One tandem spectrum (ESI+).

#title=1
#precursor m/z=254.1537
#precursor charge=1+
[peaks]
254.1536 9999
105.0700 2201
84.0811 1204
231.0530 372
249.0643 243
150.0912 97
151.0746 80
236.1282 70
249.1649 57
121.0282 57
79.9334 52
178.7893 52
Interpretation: Likely formula C17H19NO ([M+H]+, ion C17H20NO+). It comes off at 391 s.
Peaks: 84.0811 C5H10N+ | 105.0700 C8H9+ | 150.0912 C9H12NO+ | 254.1536 precursor
Possible structures for C17H19NO [M+H]+ (probability): 3-phenyl-N-(1-phenylethyl)propanamide, CC(NC(=O)CCc1ccccc1)c1ccccc1 (0.10) | not listed (0.90)

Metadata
Sample origin: Solanum
Mass spectrometer: Q Exactive Plus
Preparation in this study: Herbarium plant material extracted; LC-MS/MS on Q Exactive Plus in positive mode.
Study design: Herbarium leaf specimens from 15 Solanum species were profiled by untargeted LC-MS/MS. The design is a survey of species chemistry, with no treatment groups.
Sample: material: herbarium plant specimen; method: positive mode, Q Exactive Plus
Study: RFA Herbarium Solanum samples 2018
Tags: Solanum, Herbarium
Repository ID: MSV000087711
